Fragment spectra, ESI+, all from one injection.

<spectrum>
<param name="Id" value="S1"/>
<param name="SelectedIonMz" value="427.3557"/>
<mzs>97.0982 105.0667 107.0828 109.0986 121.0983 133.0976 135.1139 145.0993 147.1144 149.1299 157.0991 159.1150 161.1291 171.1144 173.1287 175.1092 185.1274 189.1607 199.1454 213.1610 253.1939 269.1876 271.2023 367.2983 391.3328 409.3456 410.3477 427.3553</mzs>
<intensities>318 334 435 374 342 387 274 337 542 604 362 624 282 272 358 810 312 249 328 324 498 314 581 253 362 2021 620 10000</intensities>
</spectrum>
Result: Ion formula C29H47O2+; adduct and structure open. This scan alone may not settle the call. It comes off at 8.5 min.

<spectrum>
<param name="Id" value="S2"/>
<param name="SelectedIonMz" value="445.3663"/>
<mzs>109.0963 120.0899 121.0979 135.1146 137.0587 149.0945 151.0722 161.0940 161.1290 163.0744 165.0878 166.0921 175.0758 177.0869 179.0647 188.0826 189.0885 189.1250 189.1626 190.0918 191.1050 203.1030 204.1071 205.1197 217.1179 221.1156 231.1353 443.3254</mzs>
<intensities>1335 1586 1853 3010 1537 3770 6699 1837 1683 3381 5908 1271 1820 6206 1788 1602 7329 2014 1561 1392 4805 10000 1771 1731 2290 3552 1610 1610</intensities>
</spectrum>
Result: Tentative composition C29H49O3+. This scan alone may not settle the call. Some main peaks are unassigned, so the spectrum may be mixed. It comes off at 8.5 min.

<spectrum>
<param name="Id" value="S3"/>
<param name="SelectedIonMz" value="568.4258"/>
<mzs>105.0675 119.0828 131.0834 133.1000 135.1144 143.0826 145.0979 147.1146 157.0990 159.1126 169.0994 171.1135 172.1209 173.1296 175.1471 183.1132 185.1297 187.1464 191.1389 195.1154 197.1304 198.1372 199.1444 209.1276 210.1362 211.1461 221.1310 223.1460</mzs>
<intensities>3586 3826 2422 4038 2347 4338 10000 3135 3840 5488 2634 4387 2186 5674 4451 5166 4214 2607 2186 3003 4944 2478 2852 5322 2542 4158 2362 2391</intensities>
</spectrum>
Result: Low-mass fragments fit 159.1126 C7H15N2O2+. It comes off at 8.5 min.

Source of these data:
Organism: Atta texana
Instrument: maXis
Method: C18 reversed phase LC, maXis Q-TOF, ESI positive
Setting: fungus garden layer A
Extract: dichloromethane-methanol (2:1)
Material: fungus garden
Dataset: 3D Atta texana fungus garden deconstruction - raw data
